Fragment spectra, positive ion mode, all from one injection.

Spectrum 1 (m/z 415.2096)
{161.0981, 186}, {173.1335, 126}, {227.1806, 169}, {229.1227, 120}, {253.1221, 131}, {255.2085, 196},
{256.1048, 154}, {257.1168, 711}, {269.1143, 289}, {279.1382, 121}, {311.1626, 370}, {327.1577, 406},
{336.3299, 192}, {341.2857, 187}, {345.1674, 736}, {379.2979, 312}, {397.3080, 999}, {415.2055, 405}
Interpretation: Best ion formula, uncertain: C24H31O6+. This scan alone may not settle the call. Observed at 569 s.

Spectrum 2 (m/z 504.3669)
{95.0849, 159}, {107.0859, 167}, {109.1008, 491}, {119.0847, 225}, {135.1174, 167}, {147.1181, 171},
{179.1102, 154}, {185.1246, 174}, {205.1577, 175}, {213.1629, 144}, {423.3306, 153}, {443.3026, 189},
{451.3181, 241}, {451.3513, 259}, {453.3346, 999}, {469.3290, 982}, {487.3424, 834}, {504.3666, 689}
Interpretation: Best ion formula, uncertain: C30H50NO5+. Observed at 559 s.

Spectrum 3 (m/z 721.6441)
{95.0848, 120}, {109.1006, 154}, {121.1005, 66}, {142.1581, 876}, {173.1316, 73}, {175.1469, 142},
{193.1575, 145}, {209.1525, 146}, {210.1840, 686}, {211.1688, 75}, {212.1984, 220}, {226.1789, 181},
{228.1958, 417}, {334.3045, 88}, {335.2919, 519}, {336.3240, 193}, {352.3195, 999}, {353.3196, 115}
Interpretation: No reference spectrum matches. Formula: undetermined. By mass alone: 173.1316 C13H17+, 142.1581 C9H20N+, 109.1006 C8H13+, 95.0848 C7H11+. Observed at 566 s.

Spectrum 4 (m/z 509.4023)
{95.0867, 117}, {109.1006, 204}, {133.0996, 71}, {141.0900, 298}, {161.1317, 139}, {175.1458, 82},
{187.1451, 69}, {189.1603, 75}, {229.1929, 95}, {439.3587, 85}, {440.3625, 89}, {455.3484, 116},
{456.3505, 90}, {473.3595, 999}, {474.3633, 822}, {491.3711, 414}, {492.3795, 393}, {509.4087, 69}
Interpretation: Best ion formula, uncertain: C30H54NO5+. What was isolated is the M+1 isotope of that ion. Observed at 534 s.

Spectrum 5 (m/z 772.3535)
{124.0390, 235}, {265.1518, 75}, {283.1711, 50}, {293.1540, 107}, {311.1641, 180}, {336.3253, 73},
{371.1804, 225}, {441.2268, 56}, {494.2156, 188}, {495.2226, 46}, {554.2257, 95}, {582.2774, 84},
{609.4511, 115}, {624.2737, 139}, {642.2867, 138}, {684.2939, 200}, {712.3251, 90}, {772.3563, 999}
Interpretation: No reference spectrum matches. Formula: undetermined. By mass alone: 124.0390 C6H6NO2+. Observed at 552 s.

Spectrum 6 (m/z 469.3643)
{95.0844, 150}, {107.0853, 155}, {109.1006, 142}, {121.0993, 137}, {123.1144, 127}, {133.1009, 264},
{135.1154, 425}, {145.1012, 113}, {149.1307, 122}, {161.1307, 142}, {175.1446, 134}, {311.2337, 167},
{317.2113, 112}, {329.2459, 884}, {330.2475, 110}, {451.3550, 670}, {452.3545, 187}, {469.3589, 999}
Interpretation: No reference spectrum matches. Formula: undetermined. By mass alone: 135.1154 C10H15+, 109.1006 C8H13+, 107.0853 C8H11+, 95.0844 C7H11+. Observed at 559 s.

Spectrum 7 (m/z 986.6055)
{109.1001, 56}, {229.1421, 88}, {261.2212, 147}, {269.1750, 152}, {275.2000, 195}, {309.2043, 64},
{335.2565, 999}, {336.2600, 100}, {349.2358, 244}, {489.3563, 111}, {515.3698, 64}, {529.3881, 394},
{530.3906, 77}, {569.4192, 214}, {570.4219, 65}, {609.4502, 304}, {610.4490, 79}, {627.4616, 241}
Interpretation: Best ion formula, uncertain: C51H88NO17+. Observed at 572 s.
Annotated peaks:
109.1001: C8H13+
229.1421: C12H21O4+
269.1750: C18H23NO+•
275.2000: C18H27O2+
309.2043: C18H29O4+
335.2565: C21H35O3+
349.2358: C21H33O4+
489.3563: C30H49O5+
515.3698: C32H51O5+
569.4192: C36H57O5+
609.4502: C39H61O5+
610.4490: C31H64NO10+
627.4616: C32H67O11+

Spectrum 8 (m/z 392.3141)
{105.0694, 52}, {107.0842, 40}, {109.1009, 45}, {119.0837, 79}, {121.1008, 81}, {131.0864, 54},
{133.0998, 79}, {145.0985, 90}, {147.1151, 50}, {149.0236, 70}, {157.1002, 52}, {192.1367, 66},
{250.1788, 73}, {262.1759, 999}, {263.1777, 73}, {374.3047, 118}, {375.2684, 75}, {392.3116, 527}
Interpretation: Ion C22H43NNaO3+, likely [M+Na]+ of C22H43NO3; structure open. Another ion of the same compound would help confirm this. Observed at 568 s.
Annotated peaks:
105.0694: C8H9+
107.0842: C8H11+
109.1009: C8H13+
147.1151: C11H15+
157.1002: C12H13+
192.1367: C12H18NO+
262.1759: C14H25NNaO2+
392.3116: C22H43NNaO3+ precursor

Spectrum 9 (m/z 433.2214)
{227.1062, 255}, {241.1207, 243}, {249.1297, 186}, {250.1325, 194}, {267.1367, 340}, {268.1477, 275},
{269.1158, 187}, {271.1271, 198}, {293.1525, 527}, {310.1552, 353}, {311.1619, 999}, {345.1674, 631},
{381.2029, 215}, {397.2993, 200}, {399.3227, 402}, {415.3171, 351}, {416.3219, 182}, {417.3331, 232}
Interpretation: Best ion formula, uncertain: C24H33O7+. Observed at 550 s.

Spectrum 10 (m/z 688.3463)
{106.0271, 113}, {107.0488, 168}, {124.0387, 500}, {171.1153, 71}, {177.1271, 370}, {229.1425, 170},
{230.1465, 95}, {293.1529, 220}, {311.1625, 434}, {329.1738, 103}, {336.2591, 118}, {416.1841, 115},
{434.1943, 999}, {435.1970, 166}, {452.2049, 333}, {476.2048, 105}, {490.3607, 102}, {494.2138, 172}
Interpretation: Best ion formula, uncertain: C40H50NO9+. This scan alone may not settle the call. Observed at 543 s.
Annotated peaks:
107.0488: C7H7O+
171.1153: C13H15+
177.1271: C12H17O+
229.1425: C12H21O4+
293.1529: C20H21O2+
311.1625: C20H23O3+
329.1738: C20H25O4+
416.1841: C26H26NO4+
434.1943: C26H28NO5+
452.2049: C26H30NO6+
476.2048: C28H30NO6+
494.2138: C28H32NO7+

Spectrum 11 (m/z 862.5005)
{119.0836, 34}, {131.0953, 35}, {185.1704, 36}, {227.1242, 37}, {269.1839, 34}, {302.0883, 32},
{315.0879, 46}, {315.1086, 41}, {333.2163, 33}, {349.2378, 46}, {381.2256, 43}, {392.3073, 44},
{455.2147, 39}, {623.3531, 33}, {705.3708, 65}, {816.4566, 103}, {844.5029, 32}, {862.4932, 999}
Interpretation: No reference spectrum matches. Formula: undetermined. Mass differences fit C2H6O to 816.4566. Observed at 567 s.

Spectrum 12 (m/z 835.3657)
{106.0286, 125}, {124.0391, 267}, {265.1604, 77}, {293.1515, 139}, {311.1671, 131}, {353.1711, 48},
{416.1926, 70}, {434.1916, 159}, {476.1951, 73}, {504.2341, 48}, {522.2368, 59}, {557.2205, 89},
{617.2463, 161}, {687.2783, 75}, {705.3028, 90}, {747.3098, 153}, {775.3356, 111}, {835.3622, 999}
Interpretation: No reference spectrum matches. Formula: undetermined. By mass alone: 124.0391 C6H6NO2+. Observed at 533 s.

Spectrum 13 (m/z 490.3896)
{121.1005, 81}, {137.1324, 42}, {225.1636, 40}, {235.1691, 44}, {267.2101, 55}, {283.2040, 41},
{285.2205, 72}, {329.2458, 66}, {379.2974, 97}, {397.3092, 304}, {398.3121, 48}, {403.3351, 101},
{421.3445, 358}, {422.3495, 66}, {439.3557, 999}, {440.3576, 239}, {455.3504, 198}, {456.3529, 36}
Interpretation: Ion C30H52NO4+, likely [M+NH4]+ of C30H48O4; structure open. Observed at 570 s.

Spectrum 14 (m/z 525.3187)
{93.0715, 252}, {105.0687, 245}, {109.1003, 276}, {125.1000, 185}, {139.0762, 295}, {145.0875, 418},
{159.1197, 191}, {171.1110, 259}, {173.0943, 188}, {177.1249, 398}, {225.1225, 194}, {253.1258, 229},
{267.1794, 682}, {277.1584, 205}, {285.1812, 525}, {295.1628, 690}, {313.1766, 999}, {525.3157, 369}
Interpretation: Best ion formula, uncertain: C32H45O6+. Another ion of the same compound would help confirm this. Much of the strong signal is not assigned to this ion. Observed at 554 s.

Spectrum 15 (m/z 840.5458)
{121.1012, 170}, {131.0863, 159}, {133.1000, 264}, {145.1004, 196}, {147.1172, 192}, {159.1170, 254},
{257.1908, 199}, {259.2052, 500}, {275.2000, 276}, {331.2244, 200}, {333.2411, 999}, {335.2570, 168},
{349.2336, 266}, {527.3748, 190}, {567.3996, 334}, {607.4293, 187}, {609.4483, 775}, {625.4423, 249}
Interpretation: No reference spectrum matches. Formula: undetermined. By mass alone: 145.1004 C11H13+. Observed at 555 s.

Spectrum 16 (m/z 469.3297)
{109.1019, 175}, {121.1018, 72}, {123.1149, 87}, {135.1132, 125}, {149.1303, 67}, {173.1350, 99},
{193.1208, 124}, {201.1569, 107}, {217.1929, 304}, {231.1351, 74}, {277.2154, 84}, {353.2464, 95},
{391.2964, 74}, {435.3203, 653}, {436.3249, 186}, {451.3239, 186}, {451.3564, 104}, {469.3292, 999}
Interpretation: Best ion formula, uncertain: C30H45O4+. Observed at 544 s.

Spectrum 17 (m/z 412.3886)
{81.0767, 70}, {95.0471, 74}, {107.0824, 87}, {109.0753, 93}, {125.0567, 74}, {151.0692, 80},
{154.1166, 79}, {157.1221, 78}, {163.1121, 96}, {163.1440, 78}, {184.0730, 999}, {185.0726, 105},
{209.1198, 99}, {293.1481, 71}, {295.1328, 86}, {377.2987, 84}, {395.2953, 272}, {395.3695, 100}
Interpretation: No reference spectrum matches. Formula: undetermined. By mass alone: 157.1221 C9H17O2+, 109.0753 C6H9N2+. Observed at 551 s.

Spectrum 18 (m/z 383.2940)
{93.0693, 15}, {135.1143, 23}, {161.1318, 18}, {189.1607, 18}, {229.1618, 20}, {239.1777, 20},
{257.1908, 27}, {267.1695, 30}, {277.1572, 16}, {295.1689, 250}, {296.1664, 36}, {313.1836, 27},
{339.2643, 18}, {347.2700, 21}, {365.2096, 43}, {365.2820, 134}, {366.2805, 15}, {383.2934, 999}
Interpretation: Best ion formula, uncertain: C26H39O2+. Observed at 553 s.

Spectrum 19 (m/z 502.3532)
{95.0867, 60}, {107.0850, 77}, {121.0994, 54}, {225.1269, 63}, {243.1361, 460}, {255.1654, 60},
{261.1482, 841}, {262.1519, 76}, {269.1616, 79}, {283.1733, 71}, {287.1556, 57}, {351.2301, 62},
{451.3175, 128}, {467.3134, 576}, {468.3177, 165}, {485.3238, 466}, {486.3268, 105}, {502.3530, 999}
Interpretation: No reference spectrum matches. Formula: undetermined. Mass differences fit NH3 to 485.3238, H2O + NH3 to 467.3134. By mass alone: 107.0850 C8H11+. Observed at 545 s.

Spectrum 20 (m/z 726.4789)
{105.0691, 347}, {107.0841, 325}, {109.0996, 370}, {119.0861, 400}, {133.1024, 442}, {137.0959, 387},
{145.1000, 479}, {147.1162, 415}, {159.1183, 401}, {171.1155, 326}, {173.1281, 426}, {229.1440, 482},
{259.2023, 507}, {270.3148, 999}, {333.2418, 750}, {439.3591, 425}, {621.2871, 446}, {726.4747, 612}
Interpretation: Best ion formula, uncertain: C39H68NO11+. This scan alone may not settle the call. Observed at 556 s.
Annotated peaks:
105.0691: C8H9+
107.0841: C8H11+
109.0996: C8H13+
137.0959: C9H13O+
145.1000: C11H13+
147.1162: C11H15+
171.1155: C13H15+
229.1440: C15H19NO+•
270.3148: C18H40N+
333.2418: C21H33O3+
726.4747: C39H68NO11+ precursor

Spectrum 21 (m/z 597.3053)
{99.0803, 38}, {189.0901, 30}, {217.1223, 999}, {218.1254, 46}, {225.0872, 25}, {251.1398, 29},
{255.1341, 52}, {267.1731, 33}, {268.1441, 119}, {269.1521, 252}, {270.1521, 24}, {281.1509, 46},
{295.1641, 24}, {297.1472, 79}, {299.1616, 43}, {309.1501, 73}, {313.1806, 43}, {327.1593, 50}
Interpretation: Best ion formula, uncertain: C34H45O9+. This scan alone may not settle the call. Observed at 544 s.

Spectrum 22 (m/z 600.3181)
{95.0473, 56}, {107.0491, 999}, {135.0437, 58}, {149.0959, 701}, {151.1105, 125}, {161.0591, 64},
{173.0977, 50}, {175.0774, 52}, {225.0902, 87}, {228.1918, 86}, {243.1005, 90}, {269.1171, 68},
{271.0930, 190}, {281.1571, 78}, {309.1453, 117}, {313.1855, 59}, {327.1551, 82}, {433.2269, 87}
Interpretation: Best ion formula, uncertain: C33H46NO9+. This scan alone may not settle the call. Observed at 568 s.
Annotated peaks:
107.0491: C7H7O+
135.0437: C8H7O2+
149.0959: C10H13O+
151.1105: C10H15O+
161.0591: C10H9O2+
225.0902: C15H13O2+
243.1005: C15H15O3+
281.1571: C12H25O7+
309.1453: C20H21O3+
313.1855: C13H29O8+

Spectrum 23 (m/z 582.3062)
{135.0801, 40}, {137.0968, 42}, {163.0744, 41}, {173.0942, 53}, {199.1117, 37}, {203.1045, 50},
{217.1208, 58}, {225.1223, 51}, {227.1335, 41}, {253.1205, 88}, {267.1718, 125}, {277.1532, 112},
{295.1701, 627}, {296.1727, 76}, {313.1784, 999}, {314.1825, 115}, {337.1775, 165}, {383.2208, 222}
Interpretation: Best ion formula, uncertain: C33H44NO8+. Observed at 543 s.
Annotated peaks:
135.0801: C9H11O+
163.0744: C10H11O2+
173.0942: C12H13O+
217.1208: C14H17O2+
253.1205: C17H17O2+
267.1718: C19H23O+
313.1784: C20H25O3+
337.1775: C22H25O3+
383.2208: C24H31O4+

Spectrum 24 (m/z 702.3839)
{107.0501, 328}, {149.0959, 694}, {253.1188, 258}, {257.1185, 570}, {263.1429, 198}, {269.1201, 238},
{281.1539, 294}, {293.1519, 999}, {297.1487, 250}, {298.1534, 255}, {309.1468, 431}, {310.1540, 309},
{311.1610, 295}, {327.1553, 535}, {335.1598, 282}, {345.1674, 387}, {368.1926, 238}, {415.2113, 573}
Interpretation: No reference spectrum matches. Formula: undetermined. By mass alone: 149.0959 C10H13O+. Observed at 549 s.

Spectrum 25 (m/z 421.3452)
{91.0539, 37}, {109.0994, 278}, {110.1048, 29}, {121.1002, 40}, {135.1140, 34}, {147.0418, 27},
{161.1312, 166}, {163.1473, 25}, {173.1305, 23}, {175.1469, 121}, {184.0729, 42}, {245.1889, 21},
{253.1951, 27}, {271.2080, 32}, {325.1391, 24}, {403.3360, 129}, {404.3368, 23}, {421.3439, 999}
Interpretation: Best ion formula, uncertain: C30H45O+. Another ion of the same compound would help confirm this. Observed at 557 s.

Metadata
Species: Euphorbia amygdaloides
Mass spectrometer: Maxis II q-TOF
Preparation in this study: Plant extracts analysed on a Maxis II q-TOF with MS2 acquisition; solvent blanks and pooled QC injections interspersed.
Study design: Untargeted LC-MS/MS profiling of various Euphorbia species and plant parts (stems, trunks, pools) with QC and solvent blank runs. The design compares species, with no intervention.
Study: Various plant parts
Accession: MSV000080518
